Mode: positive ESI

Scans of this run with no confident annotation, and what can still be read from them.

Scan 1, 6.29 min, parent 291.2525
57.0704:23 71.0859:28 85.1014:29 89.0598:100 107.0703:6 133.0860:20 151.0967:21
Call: Tentatively 2-[2-(2-decoxyethoxy)ethoxy]ethanol, CCCCCCCCCCOCCOCCOCCO or a related isomer (C16H34O4, [M+H]+). Class: Organooxygen compounds.
Structure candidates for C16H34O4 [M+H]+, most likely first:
  2-[2-(2-decoxyethoxy)ethoxy]ethanol, CCCCCCCCCCOCCOCCOCCO, p=0.54
  2-[2-(2-decan-2-yloxyethoxy)ethoxy]ethanol, CCCCCCCCC(C)OCCOCCOCCO, p=0.04
  something else, p=0.42
Assigned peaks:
  m/z 151.0967 C6H15O4+
  m/z 107.0703 C4H11O3+
  m/z 85.1014 C6H13+
  m/z 71.0859 C5H11+
  m/z 57.0704 C4H9+

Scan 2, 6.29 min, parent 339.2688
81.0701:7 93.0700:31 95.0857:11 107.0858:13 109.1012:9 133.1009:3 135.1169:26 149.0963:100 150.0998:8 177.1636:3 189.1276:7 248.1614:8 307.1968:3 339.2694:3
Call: Ranked ion formulas (unconfirmed): C24H35O+ (score 0.74, explains 79%). If C24H35O+: fragments: 189.1276 C13H17O+, 149.0963 C10H13O+, 135.1169 C10H15+, 109.1012 C8H13+, 107.0858 C8H11+, 95.0857 C7H11+, 93.0700 C7H9+, 81.0701 C6H9+. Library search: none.

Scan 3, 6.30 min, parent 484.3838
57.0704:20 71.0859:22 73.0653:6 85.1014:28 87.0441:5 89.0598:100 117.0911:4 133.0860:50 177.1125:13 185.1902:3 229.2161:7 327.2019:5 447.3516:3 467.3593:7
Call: Tentatively CCCCCCCCCCOCCOCCOCCOCCOCCOCCOCCO or a related isomer (C24H50O8, [M+NH4]+).
Structure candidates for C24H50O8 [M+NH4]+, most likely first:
  CCCCCCCCCCOCCOCCOCCOCCOCCOCCOCCO, p=0.68
  something else, p=0.32
Assigned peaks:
  m/z 467.3593 C24H51O8+ (loss of NH3)
  m/z 327.2019 C14H31O8+
  m/z 229.2161 C14H29O2+
  m/z 177.1125 C8H17O4+
  m/z 133.0860 C6H13O3+
  m/z 117.0911 C6H13O2+
  m/z 89.0598 C4H9O2+
  m/z 87.0441 C4H7O2+
  m/z 85.1014 C6H13+
  m/z 73.0653 C4H9O+
  m/z 71.0859 C5H11+
  m/z 57.0704 C4H9+

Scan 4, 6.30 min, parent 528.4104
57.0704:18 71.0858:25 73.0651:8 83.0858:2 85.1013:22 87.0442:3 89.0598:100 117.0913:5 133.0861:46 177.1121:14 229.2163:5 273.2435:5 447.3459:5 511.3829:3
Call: [M+NH4]+ of C26H54O9; probably CCCCCCCCCCOCCOCCOCCOCCOCCOCCOCCOCCO or a near isomer.
Structure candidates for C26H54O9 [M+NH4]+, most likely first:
  CCCCCCCCCCOCCOCCOCCOCCOCCOCCOCCOCCO, p=0.71
  something else, p=0.29
Assigned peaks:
  m/z 273.2435 C16H33O3+
  m/z 229.2163 C14H29O2+
  m/z 177.1121 C8H17O4+
  m/z 133.0861 C6H13O3+
  m/z 117.0913 C6H13O2+
  m/z 89.0598 C4H9O2+
  m/z 85.1013 C6H13+
  m/z 73.0651 C4H9O+
  m/z 71.0858 C5H11+
  m/z 57.0704 C4H9+

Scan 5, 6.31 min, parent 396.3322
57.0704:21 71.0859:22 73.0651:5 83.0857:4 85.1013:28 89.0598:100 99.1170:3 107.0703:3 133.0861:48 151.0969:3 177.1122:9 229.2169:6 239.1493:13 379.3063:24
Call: Tentatively 2-[2-[2-[2-(2-decoxyethoxy)ethoxy]ethoxy]ethoxy]ethanol, CCCCCCCCCCOCCOCCOCCOCCOCCO or a related isomer (C20H42O6, [M+NH4]+).
Structure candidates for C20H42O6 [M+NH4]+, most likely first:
  2-[2-[2-[2-(2-decoxyethoxy)ethoxy]ethoxy]ethoxy]ethanol, CCCCCCCCCCOCCOCCOCCOCCOCCO, p=0.53
  CCCCC(C)CCCCOCCOCCOCCOCCOCCO, p=0.06
  CCCCCCC(C)CCOCCOCCOCCOCCOCCO, p=0.05
  CC(C)CCCCCCCOCCOCCOCCOCCOCCO, p=0.04
  CCCCCC(C)CCCOCCOCCOCCOCCOCCO, p=0.04
  something else, p=0.28
Assigned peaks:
  m/z 379.3063 C20H43O6+ (loss of NH3)
  m/z 239.1493 C10H23O6+
  m/z 177.1122 C8H17O4+
  m/z 133.0861 C6H13O3+
  m/z 89.0598 C4H9O2+
  m/z 85.1013 C6H13+
  m/z 73.0651 C4H9O+
  m/z 71.0859 C5H11+
  m/z 57.0704 C4H9+

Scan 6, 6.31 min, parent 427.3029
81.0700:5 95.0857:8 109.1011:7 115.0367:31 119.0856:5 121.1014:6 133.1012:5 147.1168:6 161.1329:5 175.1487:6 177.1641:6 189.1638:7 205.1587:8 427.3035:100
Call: Ion formula C22H44NaO6+; adduct and structure open. This scan alone may not settle the call.
Assigned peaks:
  m/z 427.3035 C22H44NaO6+ precursor
  m/z 205.1587 C14H21O+
  m/z 189.1638 C14H21+
  m/z 177.1641 C13H21+
  m/z 175.1487 C13H19+
  m/z 161.1329 C12H17+
  m/z 147.1168 C11H15+
  m/z 133.1012 C10H13+
  m/z 121.1014 C9H13+
  m/z 119.0856 C9H11+
  m/z 115.0367 C3H8NaO3+
  m/z 109.1011 C8H13+
  m/z 95.0857 C7H11+
  m/z 81.0700 C6H9+

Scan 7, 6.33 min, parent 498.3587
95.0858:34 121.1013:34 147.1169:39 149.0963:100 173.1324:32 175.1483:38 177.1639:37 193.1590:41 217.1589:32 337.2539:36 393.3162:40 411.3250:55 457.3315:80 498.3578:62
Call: Ion formula probably C31H48NO4+. This ion alone may not settle the call.
Assigned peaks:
  m/z 498.3578 C31H48NO4+ precursor
  m/z 457.3315 C29H45O4+ (loss of C2H3N)
  m/z 411.3250 C28H43O2+ (loss of C3H5NO2)
  m/z 393.3162 C28H41O+
  m/z 337.2539 C24H33O+
  m/z 217.1589 C15H21O+
  m/z 193.1590 C13H21O+
  m/z 177.1639 C13H21+
  m/z 175.1483 C13H19+
  m/z 173.1324 C13H17+
  m/z 149.0963 C10H13O+
  m/z 147.1169 C11H15+
  m/z 121.1013 C9H13+
  m/z 95.0858 C7H11+

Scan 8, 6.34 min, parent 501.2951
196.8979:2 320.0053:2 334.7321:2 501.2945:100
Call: Ion formula probably C24H47NaO7P+. This ion alone may not settle the call.

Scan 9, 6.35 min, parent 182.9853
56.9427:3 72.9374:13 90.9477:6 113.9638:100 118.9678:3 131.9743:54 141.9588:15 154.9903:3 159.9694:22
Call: Likely inorganic or metal-containing ion.

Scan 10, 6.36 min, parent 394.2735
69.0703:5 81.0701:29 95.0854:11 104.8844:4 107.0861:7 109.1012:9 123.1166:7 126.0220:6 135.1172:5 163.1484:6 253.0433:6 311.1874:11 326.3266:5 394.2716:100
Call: Ranked ion formulas (unconfirmed): C26H36NO2+ (score 0.84, explains 75%). If right, neutral C26H35NO2, [M+H]+. If C26H36NO2+: peaks explained: 163.1484 C12H19+, 135.1172 C10H15+, 123.1166 C9H15+, 109.1012 C8H13+, 107.0861 C8H11+, 95.0854 C7H11+, 81.0701 C6H9+, 69.0703 C5H9+. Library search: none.

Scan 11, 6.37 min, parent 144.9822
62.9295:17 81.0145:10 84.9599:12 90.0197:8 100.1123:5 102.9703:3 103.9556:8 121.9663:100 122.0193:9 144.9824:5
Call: Likely inorganic or metal-containing ion.

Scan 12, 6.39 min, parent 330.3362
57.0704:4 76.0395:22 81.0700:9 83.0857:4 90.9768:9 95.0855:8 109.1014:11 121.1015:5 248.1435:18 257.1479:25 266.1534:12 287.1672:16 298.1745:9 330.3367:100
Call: Ion formula probably C20H44NO2+.

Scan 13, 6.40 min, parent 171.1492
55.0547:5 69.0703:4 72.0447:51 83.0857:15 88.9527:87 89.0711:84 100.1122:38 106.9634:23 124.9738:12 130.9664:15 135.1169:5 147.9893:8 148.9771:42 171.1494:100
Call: C9H19N2O+; most likely C9H18N2O as [M+H]+. No structure assigned.
Structure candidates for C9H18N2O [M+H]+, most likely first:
  3-Cyclohexyl-1,1-dimethylurea, CN(C)C(=O)NC1CCCCC1, p=0.32
  1-Cyclohexyl-3-ethylurea, CCNC(=O)NC1CCCCC1, p=0.04
  something else, p=0.64
Assigned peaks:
  m/z 171.1494 C9H19N2O+ precursor
  m/z 100.1122 C6H14N+ (loss of C3H5NO)
  m/z 89.0711 C3H9N2O+ (loss of C6H10)
  m/z 83.0857 C6H11+ (loss of C3H8N2O)
  m/z 72.0447 C3H6NO+ (loss of C6H13N)
  m/z 69.0703 C5H9+
  m/z 55.0547 C4H7+

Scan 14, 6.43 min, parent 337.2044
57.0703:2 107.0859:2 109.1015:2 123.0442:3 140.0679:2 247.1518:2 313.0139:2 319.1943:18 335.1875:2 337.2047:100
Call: Precursor loses H2O to 319.1943. Low-mass fragments fit 109.1015 C8H13+, 107.0859 C8H11+, 57.0703 C4H9+. Ranked ion formulas (unconfirmed): C19H30ClN2O+ (score 0.38, explains 74%); C16H33O5S+ (score 0.24, explains 82%). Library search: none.

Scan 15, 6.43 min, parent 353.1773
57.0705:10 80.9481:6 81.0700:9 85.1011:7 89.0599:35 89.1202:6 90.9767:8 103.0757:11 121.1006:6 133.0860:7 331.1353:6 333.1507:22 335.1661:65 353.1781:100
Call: Precursor loses H2O to 335.1661. Ranked ion formulas (unconfirmed): C19H29O4S+ (score 0.54, explains 68%). If right, neutral C19H28O4S, [M+H]+. If C19H29O4S+: assigned ions: 335.1661 C19H27O3S+, 121.1006 C9H13+, 103.0757 C5H11O2+, 85.1011 C6H13+, 81.0700 C6H9+, 57.0705 C4H9+. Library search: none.
